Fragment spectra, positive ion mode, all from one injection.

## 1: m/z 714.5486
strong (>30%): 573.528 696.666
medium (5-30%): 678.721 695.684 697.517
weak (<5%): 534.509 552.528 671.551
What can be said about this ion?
Best ion formula, uncertain: C40H76NO9+. This scan alone may not settle the call. Some main peaks are unassigned, so the spectrum may be mixed. RT = 1081 s

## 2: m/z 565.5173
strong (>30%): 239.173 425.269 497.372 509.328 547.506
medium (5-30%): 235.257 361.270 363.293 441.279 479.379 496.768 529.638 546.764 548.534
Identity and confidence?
Composition C36H69O4+; not identified further. RT = 1083 s

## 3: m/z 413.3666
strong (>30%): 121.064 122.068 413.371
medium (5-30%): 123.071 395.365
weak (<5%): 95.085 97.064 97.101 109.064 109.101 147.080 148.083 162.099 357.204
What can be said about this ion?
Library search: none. No formula scored well. By mass alone: 121.064 C8H9O+, 109.101 C8H13+, 97.101 C7H13+, 95.085 C7H11+. RT = 1092 s

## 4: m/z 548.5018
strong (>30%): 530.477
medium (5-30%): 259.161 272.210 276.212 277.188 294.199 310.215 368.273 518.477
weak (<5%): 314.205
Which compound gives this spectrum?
Composition C35H66NO3+; not identified further. This scan alone may not settle the call. Some main peaks are unassigned, so the spectrum may be mixed. RT = 1113 s

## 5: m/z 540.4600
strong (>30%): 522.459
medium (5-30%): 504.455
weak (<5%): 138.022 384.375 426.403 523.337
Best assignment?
Composition C32H62NO5+; not identified further. This scan alone may not settle the call. Some main peaks are unassigned, so the spectrum may be mixed. RT = 1137 s

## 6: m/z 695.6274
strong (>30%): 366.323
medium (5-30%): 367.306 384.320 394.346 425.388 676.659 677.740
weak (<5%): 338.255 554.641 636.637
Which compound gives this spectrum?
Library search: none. Candidate ion formulas, none certain: C42H83N2O5+, score 0.41. RT = 1225 s

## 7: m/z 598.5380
strong (>30%): 262.252 [C18H32N+] 280.262 [C18H34NO+] 298.273 [C18H36NO2+] 562.517 [C36H68NO3+ (2 H2O lost)] 580.528 [C36H70NO4+ (H2O lost)]
medium (5-30%): 245.226 [C18H29+] 250.252 [C17H32N+] 263.236 [C18H31O+] 300.289 [C18H38NO2+] 316.283 [C18H38NO3+] 544.507 [C36H66NO2+ (3 H2O lost)]
weak (<5%): 95.085 [C7H11+] 133.101 [C10H13+] 276.268 [C19H34N+]
Annotation?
A weak lead: Cer 36:1;O4, C36H71NO5, [M+H]+. (p = 0.59). RT = 1230 s

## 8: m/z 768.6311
strong (>30%): 500.467 [C30H62NO4+] 736.699
medium (5-30%): 454.392 469.413 482.456 [C30H60NO3+] 501.455 504.442 627.612 750.760
weak (<5%): 184.125 487.472 [C30H63O4+] 613.568 737.688 749.921
What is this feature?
Best ion formula, uncertain: C45H86NO8+. RT = 1241 s

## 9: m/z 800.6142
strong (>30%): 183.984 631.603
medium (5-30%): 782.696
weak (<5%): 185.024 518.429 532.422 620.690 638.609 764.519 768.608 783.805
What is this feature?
Best ion formula, uncertain: C45H87NO8P+. This scan alone may not settle the call. Some main peaks are unassigned, so the spectrum may be mixed. RT = 1356 s

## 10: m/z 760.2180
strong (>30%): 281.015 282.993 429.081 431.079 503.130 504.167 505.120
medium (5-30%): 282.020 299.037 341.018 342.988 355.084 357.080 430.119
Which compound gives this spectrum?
Likely siloxane background ion. This scan alone may not settle the call. (p = 0.93). RT = 1383 s

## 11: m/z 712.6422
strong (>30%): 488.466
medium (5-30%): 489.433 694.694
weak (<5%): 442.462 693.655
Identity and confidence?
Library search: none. Candidate ion formulas, none certain: C43H86NO6+, score 0.63. If right, neutral C43H82O6, [M+NH4]+. RT = 1385 s

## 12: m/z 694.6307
strong (>30%): 676.622 [C43H82NO4+ (H2O lost)]
medium (5-30%): 95.085 [C7H11+] 109.101 [C8H13+] 262.252 [C18H32N+] 280.262 [C18H34NO+] 294.243 [C18H32NO2+] 298.274 [C18H36NO2+] 309.278 [C20H37O2+] 311.293 [C20H39O2+] 312.253 [C18H34NO3+] 323.330 [C22H43O+] 330.262 [C18H36NO4+] 658.611 [C43H80NO3+ (2 H2O lost)]
weak (<5%): 123.116 [C9H15+]
Best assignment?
Ion C43H84NO5+, likely [M+H]+ of C43H83NO5; structure open. (p = 0.93). RT = 1437 s

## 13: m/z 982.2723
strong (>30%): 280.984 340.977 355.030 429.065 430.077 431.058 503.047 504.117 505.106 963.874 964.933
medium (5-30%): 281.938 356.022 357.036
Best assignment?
Likely siloxane background ion. This scan alone may not settle the call. (p = 0.93). RT = 1497 s

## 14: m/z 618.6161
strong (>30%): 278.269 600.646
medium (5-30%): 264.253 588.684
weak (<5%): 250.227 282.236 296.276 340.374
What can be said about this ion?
Composition C41H80NO2+; not identified further. This scan alone may not settle the call. Some main peaks are unassigned, so the spectrum may be mixed. RT = 1506 s

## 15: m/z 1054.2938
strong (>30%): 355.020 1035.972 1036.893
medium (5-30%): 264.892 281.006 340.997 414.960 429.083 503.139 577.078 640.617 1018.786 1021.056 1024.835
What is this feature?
Likely siloxane background ion. This scan alone may not settle the call. (p = 0.93). RT = 1523 s

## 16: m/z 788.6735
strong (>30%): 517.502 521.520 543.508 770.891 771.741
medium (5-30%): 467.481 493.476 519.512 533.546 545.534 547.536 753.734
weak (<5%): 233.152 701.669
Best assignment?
Best ion formula, uncertain: C49H90NO6+. RT = 1558 s

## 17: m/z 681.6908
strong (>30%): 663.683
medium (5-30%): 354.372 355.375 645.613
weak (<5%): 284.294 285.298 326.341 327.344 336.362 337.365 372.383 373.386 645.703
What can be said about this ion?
Composition C44H90NO3+; not identified further. The selected precursor is its M+1 isotope peak. RT = 1570 s

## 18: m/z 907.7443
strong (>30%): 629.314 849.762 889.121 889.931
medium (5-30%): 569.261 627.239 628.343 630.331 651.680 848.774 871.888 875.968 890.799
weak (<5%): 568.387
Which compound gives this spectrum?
Best ion formula, uncertain: C57H99N2O6+. Another ion of the same compound would help confirm this. Some main peaks are unassigned, so the spectrum may be mixed. RT = 1581 s

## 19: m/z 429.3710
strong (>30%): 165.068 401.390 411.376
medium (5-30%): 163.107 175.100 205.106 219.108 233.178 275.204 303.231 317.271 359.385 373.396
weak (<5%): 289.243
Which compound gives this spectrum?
Composition C29H49O2+; not identified further. This scan alone may not settle the call. Some main peaks are unassigned, so the spectrum may be mixed. RT = 1587 s

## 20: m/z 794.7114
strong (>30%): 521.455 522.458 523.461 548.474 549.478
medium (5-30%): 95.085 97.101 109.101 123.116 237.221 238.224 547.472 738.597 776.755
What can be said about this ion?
Composition C49H94NO6+; not identified further. The selected precursor is its M+2 isotope peak. RT = 1611 s

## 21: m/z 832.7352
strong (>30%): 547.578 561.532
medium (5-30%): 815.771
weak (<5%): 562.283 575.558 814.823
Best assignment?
Best ion formula, uncertain: C52H98NO6+. RT = 1621 s

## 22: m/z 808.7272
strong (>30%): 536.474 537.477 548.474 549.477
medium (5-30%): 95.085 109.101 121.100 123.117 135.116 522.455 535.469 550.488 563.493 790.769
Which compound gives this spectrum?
Best ion formula, uncertain: C50H96NO6+. The selected precursor is its M+2 isotope peak. RT = 1629 s

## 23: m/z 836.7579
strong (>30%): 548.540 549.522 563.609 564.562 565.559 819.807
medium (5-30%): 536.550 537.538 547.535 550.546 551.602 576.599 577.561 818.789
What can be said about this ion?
Best ion formula, uncertain: C52H100NO6+. The selected precursor is its M+2 isotope peak. RT = 1655 s

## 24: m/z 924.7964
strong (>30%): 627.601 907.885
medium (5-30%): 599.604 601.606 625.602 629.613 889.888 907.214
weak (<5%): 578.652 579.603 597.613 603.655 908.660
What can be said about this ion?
Best ion formula, uncertain: C59H106NO6+. Some main peaks are unassigned, so the spectrum may be mixed. RT = 1657 s

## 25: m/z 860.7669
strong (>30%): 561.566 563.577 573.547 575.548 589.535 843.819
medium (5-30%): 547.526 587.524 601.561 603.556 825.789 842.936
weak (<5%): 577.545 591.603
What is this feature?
Best ion formula, uncertain: C54H102NO6+. This scan alone may not settle the call. RT = 1658 s

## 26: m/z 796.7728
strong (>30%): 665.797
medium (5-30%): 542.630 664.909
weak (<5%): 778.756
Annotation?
Best ion formula, uncertain: C50H102NO5+. Some main peaks are unassigned, so the spectrum may be mixed. RT = 1723 s

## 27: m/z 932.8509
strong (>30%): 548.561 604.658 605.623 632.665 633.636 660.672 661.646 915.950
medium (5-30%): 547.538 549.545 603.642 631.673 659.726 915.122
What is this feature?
Composition C59H112NO6+; not identified further. The selected precursor is its M+2 isotope peak. RT = 1734 s

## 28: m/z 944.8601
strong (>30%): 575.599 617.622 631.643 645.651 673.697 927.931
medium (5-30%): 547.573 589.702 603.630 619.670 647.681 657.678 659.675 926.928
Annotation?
Composition C60H114NO6+; not identified further. RT = 1755 s

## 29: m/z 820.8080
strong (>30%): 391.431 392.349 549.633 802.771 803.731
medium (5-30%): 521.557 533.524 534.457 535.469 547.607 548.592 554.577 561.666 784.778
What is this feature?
Best ion formula, uncertain: C53H106NO4+. RT = 1800 s

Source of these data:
Source given for the study: soil microbial community
MS platform: LTQ Orbitrap Velos Pro
Material: arid grassland soil
Treatment: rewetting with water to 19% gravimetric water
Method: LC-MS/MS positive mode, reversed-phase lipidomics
Time: 90 min after wet-up
Title: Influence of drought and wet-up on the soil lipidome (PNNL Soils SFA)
